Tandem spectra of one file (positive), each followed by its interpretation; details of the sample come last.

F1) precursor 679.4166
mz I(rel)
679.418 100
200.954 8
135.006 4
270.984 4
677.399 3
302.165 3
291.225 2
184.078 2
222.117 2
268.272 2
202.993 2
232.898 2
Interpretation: Best ion formula, uncertain: C39H60NaO8+. A better scan would help confirm this. It comes off at 445 s.

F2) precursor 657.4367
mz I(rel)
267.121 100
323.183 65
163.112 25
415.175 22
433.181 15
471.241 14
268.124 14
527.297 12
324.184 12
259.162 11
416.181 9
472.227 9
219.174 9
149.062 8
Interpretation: [M+H]+ of C39H60O8; best candidate, uncertain: CC(C)(C)c1cc(CCC(=O)OCC(CO)(CO)COC(=O)CCc2cc(C(C)(C)C)c(O)c(C(C)(C)C)c2)cc(C(C)(C)C)c1O. Confidence 0.62. It comes off at 445 s.
Peak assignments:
163.112 C11H15O+
219.174 C15H23O+
267.121 C14H19O5+
323.183 C18H27O5+
415.175 C23H27O7+
527.297 C31H43O7+ loss of C8H18O
Candidates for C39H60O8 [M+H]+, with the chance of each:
CC(C)(C)c1cc(CCC(=O)OCC(CO)(CO)COC(=O)CCc2cc(C(C)(C)C)c(O)c(C(C)(C)C)c2)cc(C(C)(C)C)c1O 0.62
CC(C)(C)c1cc(CCC(=O)OCC(C)(COC(=O)CCc2cc(C(C)(C)C)c(O)c(C(C)(C)C)c2)C(O)O)cc(C(C)(C)C)c1O 0.07
something else 0.31

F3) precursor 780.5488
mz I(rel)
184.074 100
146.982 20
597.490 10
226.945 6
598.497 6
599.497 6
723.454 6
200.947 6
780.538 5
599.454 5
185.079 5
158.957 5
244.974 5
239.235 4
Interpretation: Likely formula C44H78NO8P ([M+H]+, ion C44H79NO8P+). Confidence 0.90. It comes off at 479 s.
Peak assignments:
184.074 C5H15NO4P+
239.235 C16H31O+

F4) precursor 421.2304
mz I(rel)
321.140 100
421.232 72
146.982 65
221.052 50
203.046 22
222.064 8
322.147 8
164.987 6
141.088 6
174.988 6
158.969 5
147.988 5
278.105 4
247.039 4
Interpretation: Likely formula C18H39O7P ([M+Na]+, ion C18H39NaO7P+). It comes off at 481 s.

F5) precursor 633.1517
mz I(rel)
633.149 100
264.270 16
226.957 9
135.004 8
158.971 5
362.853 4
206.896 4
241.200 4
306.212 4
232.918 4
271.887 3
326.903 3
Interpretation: Reads as siloxane background ion. A better scan would help confirm this. Confidence 0.93. It comes off at 490 s.

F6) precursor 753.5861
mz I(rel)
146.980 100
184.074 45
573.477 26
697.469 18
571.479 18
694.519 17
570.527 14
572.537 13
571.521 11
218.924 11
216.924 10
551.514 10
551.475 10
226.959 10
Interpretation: Best ion formula, uncertain: C43H82N2O6P+. It comes off at 506 s.

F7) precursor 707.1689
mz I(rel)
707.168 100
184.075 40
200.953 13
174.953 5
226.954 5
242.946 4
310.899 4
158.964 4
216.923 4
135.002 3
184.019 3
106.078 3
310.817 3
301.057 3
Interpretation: Reads as siloxane background ion. A better scan would help confirm this. Confidence 0.93. It comes off at 517 s.

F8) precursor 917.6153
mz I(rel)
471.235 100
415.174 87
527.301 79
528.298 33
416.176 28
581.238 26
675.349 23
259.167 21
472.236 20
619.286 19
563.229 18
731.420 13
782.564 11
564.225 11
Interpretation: [M+H]+ of C56H84O10; best candidate, uncertain: CC(C)(C)c1cc(CCC(=O)OCC(CO)(COC(=O)CCc2cc(C(C)(C)C)c(O)c(C(C)(C)C)c2)COC(=O)CCc2cc(C(C)(C)C)c(O)c(C(C)(C)C)c2)cc(C(C)(C)C)c1O. A better scan would help confirm this. Confidence 0.66. It comes off at 519 s.
Peak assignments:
415.174 C23H27O7+
471.235 C27H35O7+
527.301 C31H43O7+
563.229 C32H35O9+
581.238 C32H37O10+
619.286 C36H43O9+
675.349 C40H51O9+
Candidates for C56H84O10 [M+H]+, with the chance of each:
CC(C)(C)c1cc(CCC(=O)OCC(CO)(COC(=O)CCc2cc(C(C)(C)C)c(O)c(C(C)(C)C)c2)COC(=O)CCc2cc(C(C)(C)C)c(O)c(C(C)(C)C)c2)cc(C(C)(C)C)c1O 0.66
something else 0.34

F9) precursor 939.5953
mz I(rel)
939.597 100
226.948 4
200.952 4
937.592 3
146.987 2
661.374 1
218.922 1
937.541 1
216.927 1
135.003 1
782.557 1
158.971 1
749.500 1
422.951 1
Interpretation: Best ion formula, uncertain: C49H89NaO13P+. A better scan would help confirm this. It comes off at 520 s.

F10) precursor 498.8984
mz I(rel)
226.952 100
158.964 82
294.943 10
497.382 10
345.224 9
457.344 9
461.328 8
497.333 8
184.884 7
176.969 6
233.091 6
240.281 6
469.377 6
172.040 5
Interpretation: Reads as inorganic or metal-containing ion. Confidence 0.80. It comes off at 523 s.

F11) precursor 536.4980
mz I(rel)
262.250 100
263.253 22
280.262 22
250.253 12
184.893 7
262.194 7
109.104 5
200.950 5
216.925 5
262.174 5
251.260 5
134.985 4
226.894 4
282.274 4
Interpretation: Best ion formula, uncertain: C34H66NO3+. This ion alone may not settle the call. It comes off at 541 s.

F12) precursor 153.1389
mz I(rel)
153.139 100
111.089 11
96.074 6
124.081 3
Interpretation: Best ion formula, uncertain: C9H17N2+. A better scan would help confirm this. It comes off at 543 s.

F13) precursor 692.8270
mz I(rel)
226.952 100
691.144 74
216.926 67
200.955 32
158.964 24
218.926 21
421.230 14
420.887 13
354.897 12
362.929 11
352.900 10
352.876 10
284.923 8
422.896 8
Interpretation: Reads as inorganic or metal-containing ion. A better scan would help confirm this. Confidence 0.77. It comes off at 550 s.

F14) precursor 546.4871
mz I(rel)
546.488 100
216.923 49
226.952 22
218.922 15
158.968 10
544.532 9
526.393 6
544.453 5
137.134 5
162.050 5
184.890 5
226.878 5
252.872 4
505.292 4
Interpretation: Best ion formula, uncertain: C33H65NNaO3+. This ion alone may not settle the call. It comes off at 550 s.

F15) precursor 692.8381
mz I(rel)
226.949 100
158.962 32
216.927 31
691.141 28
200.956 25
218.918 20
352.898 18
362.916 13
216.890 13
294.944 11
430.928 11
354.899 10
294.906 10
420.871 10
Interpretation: Reads as inorganic or metal-containing ion. Confidence 0.80. It comes off at 551 s.

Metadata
Source given for the study: animalia
MS platform: maXis
Preparation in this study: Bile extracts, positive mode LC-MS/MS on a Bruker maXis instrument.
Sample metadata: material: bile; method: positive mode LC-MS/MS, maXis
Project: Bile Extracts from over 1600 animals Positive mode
